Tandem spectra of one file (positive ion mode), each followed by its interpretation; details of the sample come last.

{"spectrum": "S1", "chargeState": "1+", "pepmass": 136.0869, "data": {"54.0342": [58, "C3H4N+"],"68.0496": [175, "C4H6N+"],"91.0543": 365,"95.0605": [265, "C5H7N2+"],"96.0682": 176,"109.0760": [317, "C6H9N2+"],"118.0651": 131,"119.0352": 105,"119.0487": 59,"136.0870": [999, "precursor"]}}
Annotation: Composition C7H10N3+; not identified further. RT = 3.9 min

{"spectrum": "S2", "chargeState": "1+", "pepmass": 194.1401, "data": {"58.0654": [278, "C3H8N+"],"107.0492": 213,"111.0919": [115, "C6H11N2+"],"112.0868": [155, "C5H10N3+"],"120.0808": 668,"135.0441": 999,"136.0872": [193, "C7H10N3+"],"148.0757": 138,"153.1131": [124, "C7H13N4+"],"194.1404": [322, "precursor"]}}
Annotation: Best ion formula, uncertain: C9H16N5+. RT = 4.0 min

{"spectrum": "S3", "chargeState": "1+", "pepmass": 208.1556, "data": {"56.0497": [150, "C3H6N+"],"83.0604": [195, "C4H7N2+"],"110.0714": [154, "C5H8N3+"],"116.9620": 128,"120.0806": [374, "C8H10N+"],"124.0870": [137, "C6H10N3+"],"162.0549": 999,"162.0914": 135,"166.1090": [336, "C7H12N5+"],"208.1560": [132, "precursor"]}}
Annotation: Composition C10H18N5+; not identified further. RT = 4.0 min

{"spectrum": "S4", "chargeState": "1+", "pepmass": 577.3517, "data": {"59.0495": [279, "C3H7O+"],"62.0603": [999, "C2H8NO+"],"95.0856": [87, "C7H11+"],"126.0221": [301, "C2H8NO3S+"],"199.1483": [84, "C15H19+"],"209.1324": 85,"319.2419": [97, "C16H35N2O2S+"],"337.2523": [210, "C16H37N2O3S+"],"462.2669": [599, "C26H40NO4S+"],"480.2780": [233, "C26H42NO5S+"]}}
Annotation: Best ion formula, uncertain: C28H53N2O8S+. RT = 4.0 min.
Ranked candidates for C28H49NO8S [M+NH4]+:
  CC(CCC(=O)NCCS(=O)(=O)O)C1CCC2C3C(O)CC4CC(OCCO)CCC4(C)C3CC(O)C12C (in silico) (12%)
  other (88%)

{"spectrum": "S5", "chargeState": "1+", "pepmass": 175.1190, "data": {"60.0558": 474,"70.0652": [999, "C4H8N+"],"72.0808": [381, "C4H10N+"],"107.0604": 273,"112.0757": 279,"116.0705": [380, "C5H10NO2+"],"134.0714": 622,"135.0791": 485,"148.0871": 293,"175.1198": [532, "precursor"]}}
Annotation: Tentatively Arginine, NC(N)=NCCCC(N)C(=O)O (C6H14N4O2, [M+H]+). RT = 4.2 min.
Ranked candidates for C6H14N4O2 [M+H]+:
  Arginine, NC(N)=NCCCC(N)C(=O)O (65%)
  other (35%)

{"spectrum": "S6", "chargeState": "1+", "pepmass": 230.1395, "data": {"70.0652": [40, "C4H8N+"],"72.0808": [40, "C4H10N+"],"81.0448": [39, "C4H5N2+"],"86.0964": [107, "C5H12N+"],"107.0608": [31, "C6H7N2+"],"130.9666": 72,"148.0869": [334, "C8H10N3+"],"184.1337": 31,"189.1134": [78, "C10H13N4+"],"230.1402": [999, "precursor"]}}
Annotation: C12H16N5+; most likely C12H15N5 as [M+H]+. No structure assigned. RT = 4.2 min

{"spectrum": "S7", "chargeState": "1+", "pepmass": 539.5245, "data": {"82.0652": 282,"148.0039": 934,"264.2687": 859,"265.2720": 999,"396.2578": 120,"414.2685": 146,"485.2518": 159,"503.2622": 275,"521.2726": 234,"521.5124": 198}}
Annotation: Composition C34H68NO3+; not identified further. The selected precursor is its M+1 isotope peak. RT = 4.2 min

{"spectrum": "S8", "chargeState": "1+", "pepmass": 206.1397, "data": {"56.0498": [401, "C3H6N+"],"112.0868": [368, "C5H10N3+"],"116.0526": 364,"122.0715": [413, "C6H8N3+"],"124.0868": [479, "C6H10N3+"],"146.0604": 354,"148.0868": [474, "C8H10N3+"],"164.0931": [999, "C7H10N5+"],"165.1135": [471, "C8H13N4+"],"206.1404": [946, "precursor"]}}
Annotation: Best ion formula, uncertain: C10H16N5+. RT = 4.4 min

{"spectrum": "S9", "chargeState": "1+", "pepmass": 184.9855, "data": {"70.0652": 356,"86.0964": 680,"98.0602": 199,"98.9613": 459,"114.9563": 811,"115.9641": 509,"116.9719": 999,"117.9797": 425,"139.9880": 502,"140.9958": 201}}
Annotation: Reads as inorganic or metal-containing ion. RT = 4.4 min

{"spectrum": "S10", "chargeState": "1+", "pepmass": 593.3333, "data": {"59.0495": [178, "C3H7O+"],"164.0705": [154, "C9H10NO2+"],"211.1234": [135, "C14H15N2+"],"212.1311": [103, "C14H16N2+•"],"225.1376": 153,"270.1372": [102, "C16H18N2O2+•"],"271.1445": [134, "C16H19N2O2+"],"285.1596": [358, "C17H21N2O2+"],"343.1652": [569, "C19H23N2O4+"],"344.1730": [999, "C19H24N2O4+•"]}}
Annotation: C33H45N4O6+; most likely C33H44N4O6 as [M+H]+. No structure assigned. Likely class: Tetrapyrroles and derivatives. RT = 4.5 min.
Ranked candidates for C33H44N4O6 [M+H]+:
  CCC1=C(C)C(CC2=NC(=Cc3[nH]c(CC4NC(=O)C(C)C4CC)c(C)c3CCC(=O)O)C(CCC(=O)O)=C2C)NC1=O (in silico) (17%)
  other (83%)

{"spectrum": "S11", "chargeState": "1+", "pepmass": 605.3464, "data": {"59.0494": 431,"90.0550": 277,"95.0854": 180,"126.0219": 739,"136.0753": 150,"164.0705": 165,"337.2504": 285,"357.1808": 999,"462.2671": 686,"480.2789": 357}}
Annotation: Small ions: 136.0753 C8H10NO+, 95.0854 C7H11+, 90.0550 C3H8NO2+, 59.0494 C3H7O+. Commonly read as 136.0753 (tyrosine immonium), though other structures fit. RT = 4.6 min

{"spectrum": "S12", "chargeState": "1+", "pepmass": 204.0867, "data": {"56.0498": [180, "C3H6N+"],"84.0444": [999, "C4H6NO+"],"96.0444": [186, "C5H6NO+"],"122.0712": 235,"126.0550": [912, "C6H8NO2+"],"136.0870": 198,"138.0550": [837, "C7H8NO2+"],"144.0655": [378, "C6H10NO3+"],"163.0978": 413,"204.0882": [204, "precursor"]}}
Annotation: Tentatively N-acetylglucosamine, CC(=O)NC1C(O)OC(CO)C(O)C1O or a related isomer (C8H15NO6, [M+H-H2O]+). RT = 4.7 min.
Ranked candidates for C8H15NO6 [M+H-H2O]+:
  N-acetylglucosamine, CC(=O)NC1C(O)OC(CO)C(O)C1O (31%)
  N-Acetyl-D-Mannosamine, CC(=O)NC(C=O)C(O)C(O)C(O)CO (9%)
  other (60%)

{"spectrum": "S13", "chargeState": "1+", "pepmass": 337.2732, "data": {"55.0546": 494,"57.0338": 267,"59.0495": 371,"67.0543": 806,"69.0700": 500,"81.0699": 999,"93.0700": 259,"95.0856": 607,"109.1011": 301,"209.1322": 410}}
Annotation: Formula candidates: C21H37O3+ (score 0.75, explains 86%). Under C21H37O3+: peaks explained: 109.1011 C8H13+, 95.0856 C7H11+, 93.0700 C7H9+, 81.0699 C6H9+, 69.0700 C5H9+, 67.0543 C5H7+, 59.0495 C3H7O+, 57.0338 C3H5O+, 55.0546 C4H7+. RT = 4.9 min

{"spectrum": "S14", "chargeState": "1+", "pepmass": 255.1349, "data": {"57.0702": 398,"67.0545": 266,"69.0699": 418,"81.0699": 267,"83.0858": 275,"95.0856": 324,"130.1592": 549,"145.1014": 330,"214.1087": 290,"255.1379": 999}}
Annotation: Small ions: 145.1014 C11H13+, 95.0856 C7H11+, 83.0858 C6H11+, 81.0699 C6H9+, 69.0699 C5H9+, 67.0545 C5H7+, 57.0702 C4H9+. RT = 5.1 min

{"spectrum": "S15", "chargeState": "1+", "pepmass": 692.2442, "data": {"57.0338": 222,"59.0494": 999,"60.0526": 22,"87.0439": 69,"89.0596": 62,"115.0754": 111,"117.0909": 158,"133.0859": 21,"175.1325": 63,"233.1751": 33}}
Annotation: Small ions: 117.0909 C6H13O2+, 115.0754 C6H11O2+, 89.0596 C4H9O2+, 87.0439 C4H7O2+, 59.0494 C3H7O+, 57.0338 C3H5O+. RT = 5.1 min

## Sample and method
Source: Mus musculus
Instrument: Q Exactive
Preparation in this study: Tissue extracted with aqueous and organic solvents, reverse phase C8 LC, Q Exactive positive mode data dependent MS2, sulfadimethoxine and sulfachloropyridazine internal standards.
Sample metadata: treatment: Trypanosoma cruzi infection; material: small intestine contents; time: 12 days post infection; method: C8 reverse phase, positive mode, Q Exactive ddMS2
Study: Mice GIMap Small-Intestine Positive
Repository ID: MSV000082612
